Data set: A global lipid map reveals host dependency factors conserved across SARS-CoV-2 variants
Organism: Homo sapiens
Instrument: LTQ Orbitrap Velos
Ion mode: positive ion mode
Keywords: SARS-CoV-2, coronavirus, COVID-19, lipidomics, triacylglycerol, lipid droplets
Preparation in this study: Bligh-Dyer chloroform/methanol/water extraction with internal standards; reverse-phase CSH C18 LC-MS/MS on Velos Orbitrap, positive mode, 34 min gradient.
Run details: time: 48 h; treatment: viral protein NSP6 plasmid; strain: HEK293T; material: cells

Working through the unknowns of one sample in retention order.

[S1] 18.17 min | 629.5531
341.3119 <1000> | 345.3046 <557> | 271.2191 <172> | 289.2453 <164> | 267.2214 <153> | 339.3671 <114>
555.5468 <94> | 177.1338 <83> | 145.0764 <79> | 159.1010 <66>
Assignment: Ion formula probably C41H73O4+. A better scan would help confirm this. Much of the strong signal is not assigned to this ion.

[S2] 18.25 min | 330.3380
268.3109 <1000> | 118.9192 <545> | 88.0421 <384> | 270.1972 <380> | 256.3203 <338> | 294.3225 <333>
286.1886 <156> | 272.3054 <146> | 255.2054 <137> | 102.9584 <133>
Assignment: Ion formula probably C20H44NO2+. Much of the strong signal is not assigned to this ion.

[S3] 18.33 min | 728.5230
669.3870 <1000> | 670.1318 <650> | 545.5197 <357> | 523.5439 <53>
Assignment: The ion is C38H76NNaO8P+. A better scan would help confirm this. Much of the strong signal is not assigned to this ion.

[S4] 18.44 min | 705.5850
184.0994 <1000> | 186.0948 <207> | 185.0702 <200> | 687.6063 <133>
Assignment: Ion formula probably C47H77O4+. A better scan would help confirm this. Much of the strong signal is not assigned to this ion.

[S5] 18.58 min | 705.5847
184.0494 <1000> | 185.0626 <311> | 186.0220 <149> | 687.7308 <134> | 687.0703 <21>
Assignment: Ion formula probably C47H77O4+. A better scan would help confirm this. Much of the strong signal is not assigned to this ion.

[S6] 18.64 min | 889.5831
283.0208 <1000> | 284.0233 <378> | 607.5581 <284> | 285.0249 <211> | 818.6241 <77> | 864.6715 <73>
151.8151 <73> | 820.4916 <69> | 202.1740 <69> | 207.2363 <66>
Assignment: Ion formula probably C47H86O13P+. A better scan would help confirm this.

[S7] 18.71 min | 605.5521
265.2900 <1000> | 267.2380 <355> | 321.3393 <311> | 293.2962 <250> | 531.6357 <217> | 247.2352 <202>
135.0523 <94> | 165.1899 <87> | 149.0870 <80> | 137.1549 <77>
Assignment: Ion formula probably C39H73O4+. A better scan would help confirm this. Much of the strong signal is not assigned to this ion.

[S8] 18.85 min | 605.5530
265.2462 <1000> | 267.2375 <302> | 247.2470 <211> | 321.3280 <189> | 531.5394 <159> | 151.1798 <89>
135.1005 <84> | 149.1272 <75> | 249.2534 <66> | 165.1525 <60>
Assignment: The ion is C39H73O4+. A better scan would help confirm this. Much of the strong signal is not assigned to this ion.

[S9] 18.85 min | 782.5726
184.0654 <1000> | 722.5224 <436> | 723.5975 <139> | 598.5349 <75> C36H73NO3P+ | 721.7278 <67> | 599.5995 <22>
Assignment: Ion formula probably C44H81NO8P+. Class: Glycerophospholipids.

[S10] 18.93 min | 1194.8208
563.2297 <1000> | 731.4180 <708> C44H59O9+ | 675.3551 <670> C40H51O9+ | 619.2924 <615> | 219.1751 <467> C15H23O+ | 787.4803 <307> C48H67O9+
843.5434 <231> C52H75O9+ | 899.6063 <230> C56H83O9+ | 415.1768 <127> C23H27O7+ | 729.2941 <124> C41H45O12+
Assignment: Ion formula probably C73H112NO12+.

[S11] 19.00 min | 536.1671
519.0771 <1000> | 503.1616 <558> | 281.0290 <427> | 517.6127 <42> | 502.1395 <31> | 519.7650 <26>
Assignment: Reads as siloxane background ion. A better scan would help confirm this.

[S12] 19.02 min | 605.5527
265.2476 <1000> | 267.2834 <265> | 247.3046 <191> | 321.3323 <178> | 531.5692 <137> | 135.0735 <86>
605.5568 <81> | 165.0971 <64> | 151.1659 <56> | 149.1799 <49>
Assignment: Ion formula probably C39H73O4+. A better scan would help confirm this. Much of the strong signal is not assigned to this ion.

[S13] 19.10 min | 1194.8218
563.2308 <1000> | 731.4195 <737> C44H59O9+ | 675.3564 <680> C40H51O9+ | 619.2938 <583> | 219.1756 <425> C15H23O+ | 787.4824 <277> C48H67O9+
899.6084 <261> C56H83O9+ | 843.5451 <253> C52H75O9+ | 729.2950 <142> C41H45O12+ | 415.1778 <111> C23H27O7+
Assignment: Ion formula probably C73H112NO12+.

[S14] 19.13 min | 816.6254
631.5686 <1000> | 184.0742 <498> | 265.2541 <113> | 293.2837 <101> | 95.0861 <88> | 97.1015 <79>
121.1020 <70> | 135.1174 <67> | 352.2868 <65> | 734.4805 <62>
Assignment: By mass alone: 135.1174 C10H15+, 121.1020 C9H13+, 97.1015 C7H13+, 95.0861 C7H11+. Formula: undetermined. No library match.

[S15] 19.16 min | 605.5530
265.2905 <1000> C19H37+ | 267.2510 <345> | 321.3694 <217> | 247.2667 <198> | 531.6193 <172> | 135.1154 <93>
149.1341 <91> C11H17+ | 341.4027 <57> | 137.0737 <50> | 323.3986 <42>
Assignment: Ion formula probably C39H73O4+.

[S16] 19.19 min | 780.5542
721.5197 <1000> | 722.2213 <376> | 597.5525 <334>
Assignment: Likely formula C42H80NO8P ([M+Na]+, ion C42H80NNaO8P+). Class: Glycerophospholipids. A better scan would help confirm this.

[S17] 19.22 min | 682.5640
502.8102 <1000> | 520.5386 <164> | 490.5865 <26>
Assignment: Reads as inorganic or metal-containing ion.

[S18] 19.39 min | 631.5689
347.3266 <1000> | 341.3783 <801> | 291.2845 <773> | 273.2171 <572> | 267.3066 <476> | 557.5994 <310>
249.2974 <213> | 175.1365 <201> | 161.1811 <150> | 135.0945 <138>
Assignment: Ion formula probably C41H75O4+. A better scan would help confirm this. Much of the strong signal is not assigned to this ion.

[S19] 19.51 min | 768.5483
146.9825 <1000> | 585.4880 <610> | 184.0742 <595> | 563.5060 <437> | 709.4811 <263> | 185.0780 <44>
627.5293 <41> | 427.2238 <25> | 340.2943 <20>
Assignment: Ion formula probably C43H77NO8P+. The selected precursor is its M+2 isotope peak.

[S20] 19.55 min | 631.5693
341.3065 <1000> C21H41O3+ | 95.0860 <790> C7H11+ | 631.5689 <694> C41H75O4+ precursor | 109.1017 <445> C8H13+ | 97.1016 <283> C7H13+ | 123.1174 <245> C9H15+
121.1017 <167> C9H13+ | 97.0652 <149> C6H9O+ | 161.1332 <147> C12H17+ | 111.1173 <144> C8H15+
Assignment: Likely formula C41H76O5 ([M+H-H2O]+, ion C41H75O4+). Class: Glycerolipids.

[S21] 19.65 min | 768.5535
146.9825 <1000> C2H5NaO4P+ | 585.4882 <673> C36H66NaO4+ | 563.5062 <448> C36H67O4+ | 709.4813 <257> C38H71NaO8P+ | 184.0742 <222> | 768.5549 <112> C41H80NNaO8P+ precursor
453.2397 <27>
Assignment: Likely formula C41H80NO8P ([M+Na]+, ion C41H80NNaO8P+). Class: Glycerophospholipids.

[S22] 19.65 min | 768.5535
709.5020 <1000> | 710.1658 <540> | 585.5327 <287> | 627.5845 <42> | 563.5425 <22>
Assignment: Ion formula probably C41H80NNaO8P+. A better scan would help confirm this.

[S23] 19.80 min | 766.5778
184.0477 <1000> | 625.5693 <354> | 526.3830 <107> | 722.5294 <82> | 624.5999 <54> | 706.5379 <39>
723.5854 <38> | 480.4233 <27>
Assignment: Ion formula probably C44H81NO7P+. A better scan would help confirm this.

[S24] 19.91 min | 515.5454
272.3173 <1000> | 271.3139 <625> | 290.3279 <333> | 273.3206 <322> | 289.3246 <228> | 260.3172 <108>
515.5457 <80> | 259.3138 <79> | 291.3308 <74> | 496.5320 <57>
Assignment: Reads as inorganic or metal-containing ion. A better scan would help confirm this.

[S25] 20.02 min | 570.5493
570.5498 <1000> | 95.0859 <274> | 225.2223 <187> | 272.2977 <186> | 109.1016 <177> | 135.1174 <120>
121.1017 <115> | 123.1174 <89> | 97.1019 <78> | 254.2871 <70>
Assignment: By mass alone: 135.1174 C10H15+, 123.1174 C9H15+, 121.1017 C9H13+, 109.1016 C8H13+, 97.1019 C7H13+, 95.0859 C7H11+. Formula: undetermined. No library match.

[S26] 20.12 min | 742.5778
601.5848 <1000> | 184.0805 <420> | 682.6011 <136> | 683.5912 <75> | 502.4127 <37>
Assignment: Ion formula probably C42H81NO7P+. A better scan would help confirm this.

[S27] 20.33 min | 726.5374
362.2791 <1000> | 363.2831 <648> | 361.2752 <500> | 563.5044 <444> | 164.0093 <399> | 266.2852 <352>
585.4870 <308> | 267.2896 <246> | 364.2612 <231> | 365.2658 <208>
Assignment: Ion formula probably C41H75NO7P+. The selected precursor is its M+2 isotope peak.

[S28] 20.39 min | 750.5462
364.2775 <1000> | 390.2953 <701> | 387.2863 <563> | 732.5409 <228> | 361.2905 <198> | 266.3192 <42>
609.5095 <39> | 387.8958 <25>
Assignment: The ion is C43H77NO7P+.

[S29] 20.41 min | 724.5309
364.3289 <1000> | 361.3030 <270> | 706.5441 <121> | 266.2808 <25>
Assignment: Ion formula probably C41H75NO7P+.

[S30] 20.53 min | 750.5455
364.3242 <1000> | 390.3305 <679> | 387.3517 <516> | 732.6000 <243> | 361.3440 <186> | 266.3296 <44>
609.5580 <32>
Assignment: Ion formula probably C43H77NO7P+. A better scan would help confirm this.
